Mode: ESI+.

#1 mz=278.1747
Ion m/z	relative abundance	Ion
69.070	106	C5H9+
86.096	552	C5H12N+ (*N1CCCCC1)
91.054	165	C7H7+ benzyl/tropylium
97.064	81	C6H9O+
105.071	97
112.075	470	C6H10NO+ (*C(=O)N1CCCCC1)
116.066	60
119.050	57	C8H7O+
119.083	74
121.101	83	C9H13+
123.043	424
123.082	76
131.049	483	C9H7O+
133.064	78	C9H9O+
147.082	144	C10H11O+
149.059	508	C9H9O2+
160.073	64
168.137	999	C10H18NO+ (*CCCCC(=O)N1CCCCC1)
193.087	106	C11H13O3+ (*C(=O)CCCCc1ccc(O)c(O)c1)
221.112	104
260.160	74
278.174	663	C16H24NO3+ (precursor)
ID: [M+H]+ of C16H23NO3, probably O=C(CCCCc1ccc(O)c(O)c1)N1CCCCC1. Likely class: Piperidines. Retention 4.7 min.
Possible structures for C16H23NO3 [M+H]+ (probability): O=C(CCCCc1ccc(O)c(O)c1)N1CCCCC1 (74%); something else (26%)

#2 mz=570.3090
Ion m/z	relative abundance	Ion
126.091	106	C7H12NO+
168.101	115	C9H14NO2+
180.102	236	C10H14NO2+
255.211	286	C19H27+
300.185	118
353.178	275	C19H29O4S+
365.284	150
394.310	324
395.311	127
412.321	999
413.326	289
424.259	213
430.332	134
454.332	166	C26H48NO3S+
463.248	166	C26H39O5S+
472.342	198	C29H46NO4+ loss of H2O4S
492.275	108	C27H42NO5S+ loss of C2H6O3
510.287	718	C27H44NO6S+ loss of C2H4O2
511.291	179
549.345	118
567.380	135
570.308	527	C29H48NO8S+ (precursor)
ID: C29H48NO8S+; most likely C29H47NO8S as [M+H]+. No structure assigned. Likely class: Steroids and steroid derivatives. A better scan would help confirm this. Retention 4.7 min.

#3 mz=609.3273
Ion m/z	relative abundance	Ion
124.075	63	C7H10NO+
164.071	39
180.102	999	C10H14NO2+
181.105	118
182.081	50	C9H12NO3+
287.140	37
303.170	429	C17H23N2O3+
304.173	73
317.150	41	C17H21N2O4+
484.243	83	C26H34N3O6+
485.246	37
ID: C33H45N4O7+; most likely C33H44N4O7 as [M+H]+. No structure assigned. Retention 4.7 min.
Possible structures for C33H44N4O7 [M+H]+ (probability): CCC1=C(C)C(Cc2[nH]c(Cc3[nH]c(CC4NC(=O)C(C)=C4CCO)c(C)c3CCC(=O)O)c(CCC(=O)O)c2C)NC1=O (30%); CC=C1C(=O)NC(Cc2[nH]c(Cc3[nH]c(=CC4NC(=O)C(C)C4CC)c(=CO)c3CCC(=O)O)c(CCC(=O)O)c2C)C1C (4%); CCC1C(=O)NC(Cc2[nH]c(Cc3[nH]c(C=C4NC(=O)C(C)C4CC)c(C)c3CCC(=O)O)c(CCC(=O)O)c2C)C1=CO (4%); something else (62%)

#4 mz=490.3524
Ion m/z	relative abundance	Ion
107.085	252	C8H11+
121.099	179
133.101	237	C10H13+
135.079	339
135.117	207	C10H15+
147.119	200
149.096	201	C10H13O+
159.117	432	C12H15+
161.131	506	C12H17+
168.101	224	C9H14NO2+
180.102	377	C10H14NO2+
255.211	308	C19H27+
261.109	231
273.222	999	C19H29O+
274.224	248
383.296	208	C26H39O2+
412.320	569	C27H42NO2+ loss of C2H6O3
428.315	203	C27H42NO3+ loss of C2H6O2
430.331	315	C27H44NO3+ loss of C2H4O2
431.338	195
443.315	359	C28H43O4+ loss of CH5NO
472.345	524	C29H46NO4+ loss of H2O
ID: Tentative composition C29H48NO5+. Retention 4.8 min.

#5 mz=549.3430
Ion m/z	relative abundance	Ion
299.176	503	C18H23N2O2+
300.183	999
301.187	221
424.259	139
425.266	198	C27H37O4+
426.272	79
549.343	292	C32H45N4O4+ (precursor)
ID: C32H45N4O4+; most likely C32H44N4O4 as [M+H]+. No structure assigned. Likely class: Tetrapyrroles and derivatives. A better scan would help confirm this. Retention 4.8 min.

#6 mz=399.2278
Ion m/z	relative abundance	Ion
107.049	290	C7H7O+
108.081	181	C7H10N+
126.092	34
150.091	148	C9H12NO+
166.086	36
168.102	999	C9H14NO2+
169.104	104
233.164	43	C14H21N2O+
272.128	40	C16H18NO3+
274.145	110	C16H20NO3+
275.176	76	C16H23N2O2+
293.185	89	C16H25N2O3+
ID: C23H31N2O4+; most likely C23H30N2O4 as [M+H]+. No structure assigned. Retention 4.8 min.

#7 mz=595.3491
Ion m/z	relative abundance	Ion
87.044	51	C4H7O2+
89.060	181
102.068	83
124.079	85
133.085	222
166.087	88	C9H12NO2+
177.111	58
180.101	136	C10H14NO2+
303.169	58	C17H23N2O3+
344.174	131	C22H22N3O+
345.180	613	C19H25N2O4+
346.183	124
422.243	234	C25H32N3O3+
423.249	229
424.258	126	C25H34N3O3+
467.237	59
470.265	999
471.268	308
547.327	121	C32H43N4O4+ loss of CH4O2
548.332	50
593.330	82
595.347	795	C33H47N4O6+ (precursor)
ID: C33H47N4O6+; most likely C33H46N4O6 as [M+H]+. No structure assigned. Likely class: Tetrapyrroles and derivatives. Retention 4.9 min.

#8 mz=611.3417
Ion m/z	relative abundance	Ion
108.080	57	C7H10N+
126.091	46	C7H12NO+
133.085	32
148.075	43	C9H10NO+
150.091	319	C9H12NO+
151.094	34
166.086	116	C9H12NO2+
168.101	999	C9H14NO2+
169.104	100
180.101	107	C10H14NO2+
233.164	49	C14H21N2O+
275.175	377	C16H23N2O2+
276.178	72
291.169	31
293.185	756	C16H25N2O3+
294.188	139
ID: Tentative composition C33H47N4O7+. Retention 4.9 min.

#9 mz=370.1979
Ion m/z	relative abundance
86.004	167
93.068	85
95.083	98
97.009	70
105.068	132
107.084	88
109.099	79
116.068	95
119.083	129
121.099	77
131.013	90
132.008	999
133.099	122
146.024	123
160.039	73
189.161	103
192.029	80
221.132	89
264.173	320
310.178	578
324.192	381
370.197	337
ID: Neutral losses: CH2O2 to 324.192, C2H4O2 to 310.178. Retention 5.3 min.

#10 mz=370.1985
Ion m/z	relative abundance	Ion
86.005	104
91.051	99
93.069	116	C7H9+
95.083	104
105.068	141
109.100	204	C8H13+
111.023	93
116.067	145
119.084	257	C9H11+
123.078	159
132.009	999
133.098	107
135.113	108
145.100	103	C11H13+
158.024	95
189.160	103
221.130	108
264.174	193	C19H22N+
310.178	445	C20H24NO2+ loss of C2H4O2
311.179	109
324.193	370	C21H26NO2+ loss of CH2O2
370.198	230	C22H28NO4+ (precursor)
ID: Tentative composition C22H28NO4+. A better scan would help confirm this. Retention 5.3 min.

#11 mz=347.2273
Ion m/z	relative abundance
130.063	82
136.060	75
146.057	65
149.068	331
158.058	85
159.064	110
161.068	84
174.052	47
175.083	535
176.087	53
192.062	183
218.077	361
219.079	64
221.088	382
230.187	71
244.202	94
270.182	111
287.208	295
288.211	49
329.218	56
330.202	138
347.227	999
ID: Neutral losses: NH3 to 330.202, H2O to 329.218, C2H4O2 to 287.208. Retention 5.4 min.

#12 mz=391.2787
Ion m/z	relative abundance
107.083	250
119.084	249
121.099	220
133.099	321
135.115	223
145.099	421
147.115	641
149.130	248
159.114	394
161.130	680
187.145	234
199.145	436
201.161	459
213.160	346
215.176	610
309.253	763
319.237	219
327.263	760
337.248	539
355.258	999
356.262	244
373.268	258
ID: Neutral losses: H2O to 373.268, 2 H2O to 355.258, 3 H2O to 337.248, CH2O2 + H2O to 327.263. Retention 5.5 min.

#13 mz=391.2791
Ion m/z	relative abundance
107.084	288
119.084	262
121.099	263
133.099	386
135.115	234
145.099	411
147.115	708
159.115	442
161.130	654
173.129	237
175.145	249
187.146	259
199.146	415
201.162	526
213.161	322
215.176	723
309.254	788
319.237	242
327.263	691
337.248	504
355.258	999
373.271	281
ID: Neutral losses: 2 H2O to 355.258, 3 H2O to 337.248, CH2O2 + H2O to 327.263. Retention 5.5 min.

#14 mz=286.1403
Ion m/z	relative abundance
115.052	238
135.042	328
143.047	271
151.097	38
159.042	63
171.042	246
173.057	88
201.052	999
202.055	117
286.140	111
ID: Candidate ion formulas, none certain: C12H20N3O5+ (60% of fragment height). Retention 5.6 min.

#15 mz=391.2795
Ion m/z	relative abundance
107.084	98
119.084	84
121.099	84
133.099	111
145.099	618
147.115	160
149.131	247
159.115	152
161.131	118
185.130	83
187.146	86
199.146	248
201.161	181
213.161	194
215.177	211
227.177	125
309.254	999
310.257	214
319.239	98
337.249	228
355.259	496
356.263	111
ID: Neutral losses: 2 H2O to 355.259, 3 H2O to 337.249. Retention 5.6 min.

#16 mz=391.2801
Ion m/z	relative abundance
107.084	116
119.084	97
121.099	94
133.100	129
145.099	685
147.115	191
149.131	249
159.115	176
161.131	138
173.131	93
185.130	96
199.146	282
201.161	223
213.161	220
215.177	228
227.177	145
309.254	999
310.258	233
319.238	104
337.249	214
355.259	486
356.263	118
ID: Neutral losses: 2 H2O to 355.259, 3 H2O to 337.249. Retention 5.7 min.

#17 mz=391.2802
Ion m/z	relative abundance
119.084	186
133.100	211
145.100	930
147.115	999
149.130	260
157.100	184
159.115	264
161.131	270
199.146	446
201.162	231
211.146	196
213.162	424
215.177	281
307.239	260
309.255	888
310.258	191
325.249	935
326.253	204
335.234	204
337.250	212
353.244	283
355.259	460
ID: Neutral losses: 2 H2O to 355.259, 3 H2O to 337.250. Retention 5.7 min.

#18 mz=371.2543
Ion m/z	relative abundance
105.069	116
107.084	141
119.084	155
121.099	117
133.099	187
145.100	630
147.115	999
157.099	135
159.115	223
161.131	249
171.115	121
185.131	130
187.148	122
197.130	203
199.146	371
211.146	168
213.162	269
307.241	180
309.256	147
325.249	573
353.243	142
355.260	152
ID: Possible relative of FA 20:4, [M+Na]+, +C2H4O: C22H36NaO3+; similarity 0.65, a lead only. Candidate ion formulas, none certain: C22H36NaO3+ (100% of fragment height). Neutral losses: H2O to 353.243, CH2O2 to 325.249. Retention 5.7 min.

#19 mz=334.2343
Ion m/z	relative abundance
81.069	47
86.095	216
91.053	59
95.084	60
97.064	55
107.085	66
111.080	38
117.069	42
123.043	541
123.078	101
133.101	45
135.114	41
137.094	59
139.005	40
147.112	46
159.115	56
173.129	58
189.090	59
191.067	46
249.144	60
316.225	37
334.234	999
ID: By mass alone: 147.112 C6H15N2O2+, 133.101 C10H13+, 86.095 C5H12N+. Possible markers: 86.095 (leucine or isoleucine immonium). Retention 5.7 min.

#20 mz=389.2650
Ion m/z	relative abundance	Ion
107.085	249	C8H11+
109.100	181	C8H13+
119.085	192	C9H11+
133.100	208	C10H13+
145.100	745	C11H13+
147.115	999
149.131	163	C11H17+
159.115	350
161.131	293	C12H17+
185.131	225	C14H17+
199.146	340	C15H19+
211.147	170	C16H19+
213.161	292
215.178	235	C16H23+
307.239	222
309.255	345	C23H33+ loss of CH4O4
325.249	789	C23H33O+ loss of CH2O2 + H2O
326.253	195
335.233	164
353.245	274	C24H33O2+ loss of 2 H2O
355.258	220
371.254	186
ID: Tentative composition C24H37O4+. Likely class: Steroids and steroid derivatives. A better scan would help confirm this. Retention 5.8 min.

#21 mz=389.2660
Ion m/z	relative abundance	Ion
119.085	272	C9H11+
121.100	224	C9H13+
133.100	315
135.115	160
145.100	678	C11H13+
147.116	971	C11H15+
149.130	192
159.115	267
161.131	271	C12H17+
165.125	271
173.130	182
185.132	227	C14H17+
199.146	317
213.160	322
215.177	174
307.240	242	C23H31+ loss of CH6O4
309.254	227
325.250	999	C23H33O+ loss of CH2O2 + H2O
326.253	295
353.246	395	C24H33O2+ loss of 2 H2O
355.260	251
371.258	205	C24H35O3+ loss of H2O
ID: Tentative composition C24H37O4+. A better scan would help confirm this. Retention 5.8 min.

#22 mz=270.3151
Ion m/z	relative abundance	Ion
81.069	18
97.064	21
105.070	21
107.084	31
111.078	17
113.058	18
115.073	15
121.101	16
123.080	54
123.118	14
135.078	18
137.096	32
139.076	20
147.114	25
149.095	19
151.110	15
163.112	16
172.122	15
184.204	26	C12H26N+ loss of C6H14
186.221	336	C12H28N+ loss of C6H12
187.224	47
270.315	999	C18H40N+ (precursor)
ID: Tentative composition C18H40N+. A better scan would help confirm this. Retention 6.1 min.

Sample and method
Organism: Homo sapiens
Mass spectrometer: maXis
Extract: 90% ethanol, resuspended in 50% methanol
Material: feces (swab extract)
Method: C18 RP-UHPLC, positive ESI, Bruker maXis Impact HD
Data set: feeding study
